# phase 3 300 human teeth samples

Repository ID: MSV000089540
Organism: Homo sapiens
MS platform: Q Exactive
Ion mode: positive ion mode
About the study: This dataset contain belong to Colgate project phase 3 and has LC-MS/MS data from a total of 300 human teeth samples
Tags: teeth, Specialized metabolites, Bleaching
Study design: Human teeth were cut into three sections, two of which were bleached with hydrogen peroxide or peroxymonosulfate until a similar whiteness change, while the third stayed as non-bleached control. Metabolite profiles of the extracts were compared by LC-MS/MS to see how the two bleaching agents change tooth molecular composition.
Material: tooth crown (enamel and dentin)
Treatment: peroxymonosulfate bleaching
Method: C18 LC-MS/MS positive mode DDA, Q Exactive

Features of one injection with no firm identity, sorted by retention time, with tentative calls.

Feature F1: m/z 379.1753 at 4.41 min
193.0865 <100> (C11H13O3+), 291.1600 <42> (C17H23O4+), 319.1552 <20> (C18H23O5+), 97.0649 <20> (C6H9O+), 277.1077 <18> (C15H17O5+), 263.1643 <15> (C16H23O3+), 99.0443 <13> (C5H7O2+), 259.0970 <10> (C15H15O4+), 203.1078 <10> (C13H15O2+), 123.0805 <9>, 69.0702 <9> (C5H9+), 191.0710 <8> (C11H11O3+), 95.0858 <8> (C7H11+), 194.0901 <7>, 111.0809 <6> (C7H11O+), 125.0599 <6> (C7H9O2+), 57.0340 <6> (C3H5O+), 249.1118 <6> (C14H17O4+), 115.0759 <5> (C6H11O2+), 231.2685 <5>, 73.0649 <5> (C4H9O+), 192.0552 <4>, 210.8952 <4>, 71.0496 <4> (C4H7O+), 301.1463 <4>, 201.8608 <4>, 137.0970 <4> (C9H13O+), 235.0614 <4> (C12H11O5+), 81.0703 <4> (C6H9+)
What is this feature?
Likely formula C20H26O7 ([M+H]+, ion C20H27O7+).

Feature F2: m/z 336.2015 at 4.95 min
101.0599 <100> (C5H9O2+), 97.0649 <98> (C6H9O+), 115.0755 <96> (C6H11O2+), 123.0808 <67>, 109.0650 <44> (C7H9O+), 169.0859 <41> (C9H13O3+), 125.0601 <38> (C7H9O2+), 99.0442 <31> (C5H7O2+), 95.0856 <23> (C7H11+), 259.1330 <19>, 137.0967 <18> (C9H13O+), 85.0285 <17> (C4H5O2+), 111.0445 <17> (C6H7O2+), 59.0495 <17> (C3H7O+), 69.0702 <16> (C5H9+), 57.0340 <14> (C3H5O+), 113.0598 <12> (C6H9O2+), 263.1282 <12>, 55.0547 <12> (C4H7+), 109.1009 <11> (C8H13+), 73.0653 <11> (C4H9O+), 107.9671 <11>, 83.0493 <10> (C5H7O+), 111.0807 <10> (C7H11O+), 69.0338 <10> (C4H5O+), 116.0783 <10>, 239.0904 <9>, 235.0977 <9>, 221.0805 <9>, 139.0758 <8> (C8H11O2+), 67.0545 <8> (C5H7+), 121.1011 <8> (C9H13+), 117.0546 <8> (C5H9O3+), 85.0653 <7> (C5H9O+), 93.0703 <7> (C7H9+), 67.9650 <5>
Which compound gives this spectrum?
Likely formula C15H26O7 ([M+NH4]+, ion C15H30NO7+).

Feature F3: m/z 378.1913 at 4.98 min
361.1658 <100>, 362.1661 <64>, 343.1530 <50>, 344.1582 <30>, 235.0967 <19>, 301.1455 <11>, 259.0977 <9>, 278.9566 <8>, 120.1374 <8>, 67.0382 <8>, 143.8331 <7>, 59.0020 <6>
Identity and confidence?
Composition C20H28NO6+; not identified further. This scan alone may not settle the call.

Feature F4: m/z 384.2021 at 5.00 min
155.0705 <100> (C8H11O3+), 95.0493 <19> (C6H7O+), 127.0759 <18> (C7H11O2+), 179.0707 <14> (C10H11O3+), 275.1281 <11> (C16H19O4+), 85.0650 <7> (C5H9O+), 156.0738 <7>, 303.1233 <6> (C17H19O5+)
Identity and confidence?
Likely formula C19H26O7 ([M+NH4]+, ion C19H30NO7+).

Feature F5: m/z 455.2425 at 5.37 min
312.1723 <100> (C20H24O3+•), 297.1482 <33> (C19H21O3+), 241.1222 <26> (C16H17O2+), 285.1486 <14> (C18H21O3+), 313.1764 <11>, 311.1640 <10> (C20H23O3+), 270.1235 <10>, 325.1435 <7> (C20H21O4+), 339.1947 <6>, 269.1180 <5> (C17H17O3+), 97.0649 <5> (C6H9O+), 419.2212 <5> (C27H31O4+), 367.1890 <5>, 413.1935 <4>, 298.1513 <4>, 123.0809 <4>
Best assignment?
Best ion formula, uncertain: C27H35O6+.

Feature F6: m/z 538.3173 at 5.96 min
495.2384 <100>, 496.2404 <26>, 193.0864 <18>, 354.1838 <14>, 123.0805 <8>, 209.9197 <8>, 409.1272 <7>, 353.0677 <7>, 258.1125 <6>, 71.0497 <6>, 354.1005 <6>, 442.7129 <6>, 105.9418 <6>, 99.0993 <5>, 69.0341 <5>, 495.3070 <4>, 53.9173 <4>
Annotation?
Low-mass fragments fit 71.0497 C4H7O+.

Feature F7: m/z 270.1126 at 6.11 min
270.1128 <100> (C16H16NO3+ precursor), 109.1014 <15>, 242.1187 <14> (C15H16NO2+), 123.1175 <12>, 69.0703 <9> (C5H9+), 95.0856 <6> (C7H11+), 255.0902 <5> (C15H13NO3+•), 123.0418 <5>, 125.0961 <4>, 123.0809 <4>, 252.1023 <4> (C16H14NO2+), 85.0649 <4> (C5H9O+), 121.1019 <4>, 165.0915 <4> (C10H13O2+), 224.1076 <4> (C15H14NO+), 149.1326 <4>, 242.0802 <4>, 83.0858 <4> (C6H11+), 55.0546 <3> (C4H7+), 111.0447 <3> (C6H7O2+), 207.7929 <3>, 181.0846 <3>, 81.0701 <3> (C6H9+), 137.1325 <3>, 115.0753 <3> (C6H11O2+), 165.1151 <3>, 184.8065 <2>, 51.9131 <2>, 81.9107 <2>
Identity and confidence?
Likely formula C16H15NO3 ([M+H]+, ion C16H16NO3+).
